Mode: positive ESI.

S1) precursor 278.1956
83.049	109	C5H7O+
97.065	111	C6H9O+
99.044	393	C5H7O2+
101.060	189	C5H9O2+
107.086	182	C8H11+
109.065	106	C7H9O+
109.101	120	C8H13+
119.086	92	C9H11+
121.101	89
123.044	103	C7H7O2+
123.081	125
125.096	113
127.076	131	C7H11O2+
143.107	213	C8H15O2+
149.024	389
149.096	440
155.070	161
165.091	95	C10H13O2+
165.128	88	C11H17O+
167.107	116	C10H15O2+
179.107	110	C11H15O2+ (C2H13NO3 lost)
183.102	94	C10H15O3+ (C3H13NO2 lost)
189.128	89	C13H17O+ (H11NO4 lost)
207.103	176
207.138	999	C13H19O2+ (H9NO3 lost)
225.114	291
225.149	640	C13H21O3+ (2 H2O + NH3 lost)
243.122	208
Assignment: Likely formula C13H24O5 ([M+NH4]+, ion C13H28NO5+). It comes off at 88 s.

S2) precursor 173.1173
56.965	255
67.055	114	C5H7+
71.050	173	C4H7O+
81.070	364	C6H9+ (C3H8O3 lost)
83.049	124	C5H7O+ (C4H10O2 lost)
85.065	131	C5H9O+ (C4H8O2 lost)
93.070	191	C7H9+ (C2H8O3 lost)
95.049	155	C6H7O+ (C3H10O2 lost)
95.086	360	C7H11+ (C2H6O3 lost)
97.065	722	C6H9O+ (C3H8O2 lost)
99.044	383	C5H7O2+ (C4H10O lost)
109.065	510	C7H9O+ (C2H8O2 lost)
109.101	189	C8H13+ (CH2O2 + H2O lost)
111.044	123	C6H7O2+ (C3H10O lost)
111.081	160	C7H11O+ (C2H6O2 lost)
122.019	434
127.075	414	C7H11O2+ (C2H6O lost)
129.039	116
130.047	235
132.004	173
137.060	723
137.096	246	C9H13O+ (2 H2O lost)
138.026	374
138.043	218
147.031	119
150.014	794
155.071	127
155.107	999	C9H15O2+ (H2O lost)
Assignment: Likely formula C9H16O3 ([M+H]+, ion C9H17O3+). It comes off at 89 s.

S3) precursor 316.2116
58.066	50	C3H8N+
84.081	41	C5H10N+
85.065	62	C5H9O+
87.044	80	C4H7O2+
99.044	50	C5H7O2+
102.092	109	C5H12NO+
115.039	26
123.117	70	C9H15+
159.066	212	C7H11O4+
176.092	219	C7H14NO4+
216.124	853	C10H18NO4+
217.127	44
316.212	999	C16H30NO5+ precursor
Assignment: Tentatively COC(=O)CCC(=O)OCCN1C(C)(C)CC(O)CC1(C)C (C16H29NO5, [M+H]+). It comes off at 89 s.
Ranked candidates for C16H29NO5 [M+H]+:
  COC(=O)CCC(=O)OCCN1C(C)(C)CC(O)CC1(C)C: 0.65
  C=C(CC(=O)OC)OOCCN1C(C)(C)CC(O)CC1(C)C: 0.06
  COC(=O)CCC(=O)OCCN1C(C)(C)CCC(O)C1(C)C: 0.03
  none of these: 0.26

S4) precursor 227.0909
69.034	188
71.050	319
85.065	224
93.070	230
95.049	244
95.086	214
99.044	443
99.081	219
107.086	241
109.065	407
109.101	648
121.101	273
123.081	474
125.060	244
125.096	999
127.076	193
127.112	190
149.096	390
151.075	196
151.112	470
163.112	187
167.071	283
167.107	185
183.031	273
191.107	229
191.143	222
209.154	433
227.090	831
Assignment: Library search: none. Formula candidates: C11H15O5+, score 0.51. If right, neutral C11H14O5, [M+H]+. If C11H15O5+: fragments: 167.071 C9H11O3+, 151.075 C9H11O2+, 127.112 C8H15O+, 127.076 C7H11O2+, 125.060 C7H9O2+, 109.101 C8H13+, 109.065 C7H9O+, 107.086 C8H11+, 99.081 C6H11O+, 99.044 C5H7O2+, 95.086 C7H11+, 95.049 C6H7O+, 93.070 C7H9+, 85.065 C5H9O+, 71.050 C4H7O+, 69.034 C4H5O+. Mass differences fit C2H4O2 to 167.071, C5H8O4 to 95.049. It comes off at 90 s.

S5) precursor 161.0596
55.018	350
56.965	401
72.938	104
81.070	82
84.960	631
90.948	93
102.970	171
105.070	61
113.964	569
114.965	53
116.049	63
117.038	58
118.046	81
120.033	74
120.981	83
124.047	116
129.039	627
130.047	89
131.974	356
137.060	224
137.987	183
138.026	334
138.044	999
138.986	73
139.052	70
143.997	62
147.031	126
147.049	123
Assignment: Best ion formula, uncertain: C10H9O2+. This spectrum alone may not be enough to confirm it. Much of the strong signal is not assigned to this ion. It comes off at 91 s.

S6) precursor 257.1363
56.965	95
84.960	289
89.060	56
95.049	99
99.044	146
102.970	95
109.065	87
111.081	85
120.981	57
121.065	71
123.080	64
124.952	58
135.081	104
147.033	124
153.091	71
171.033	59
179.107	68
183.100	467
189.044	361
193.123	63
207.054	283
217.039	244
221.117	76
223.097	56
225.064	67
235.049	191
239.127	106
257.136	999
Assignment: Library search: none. No confident formula. Mass differences fit H2O to 239.127. Small ions: 89.060 C4H9O2+. It comes off at 92 s.

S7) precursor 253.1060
56.965	66
69.070	25	C5H9+
81.070	39	C6H9+
84.960	45
85.065	24	C5H9O+
89.060	73	C4H9O2+
95.049	63	C6H7O+
95.086	41	C7H11+
99.044	46	C5H7O2+
107.085	22	C8H11+
109.065	44	C7H9O+
113.060	42	C6H9O2+
121.065	41	C8H9O+
123.080	43
125.060	40	C7H9O2+
133.086	48
135.080	47
137.060	40	C8H9O2+
139.039	42	C7H7O3+
147.033	88
165.091	22	C10H13O2+ (CH5NaO3 lost)
189.043	121
207.053	83
209.118	42
219.123	50
235.096	94
235.134	52
253.105	999	C11H18NaO5+ precursor
Assignment: Best ion formula, uncertain: C11H18NaO5+. This scan alone may not settle the call. It comes off at 92 s.

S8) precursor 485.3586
102.091	999	C5H12NO+
123.117	95	C9H15+
128.107	59	C7H14NO+
140.068	54
184.169	49	C11H22NO+ (*C1CC(C)(C)N(CCO)C(C)(C)C1)
283.152	37
285.167	105
302.196	104	C15H28NO5+ (*OC(=O)CCC(=O)OC1CC(C)(C)N(CCO)C(C)(C)C1)
485.359	572	C26H49N2O6+ precursor
Assignment: [M+H]+ of C26H48N2O6, probably CC1(C)CC(OC(=O)CCC(=O)OC2CC(C)(C)N(CCO)C(C)(C)C2)CC(C)(C)N1CCO. It comes off at 93 s.
Ranked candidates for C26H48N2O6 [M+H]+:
  CC1(C)CC(OC(=O)CCC(=O)OC2CC(C)(C)N(CCO)C(C)(C)C2)CC(C)(C)N1CCO: 0.71
  CCON1C(C)(C)CC(OC(=O)CCC(=O)OC2CC(C)(C)N(OCC)C(C)(C)C2)CC1(C)C: 0.04
  none of these: 0.25

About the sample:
Organism: Homo sapiens
Instrument: Q Exactive
Material: oral cavity
Extract: ethanol-water (9:1)
Method: C18 positive ESI, Q Exactive
Clinical group: healthy
Study: Amerindians UrbanizationGradient
Repository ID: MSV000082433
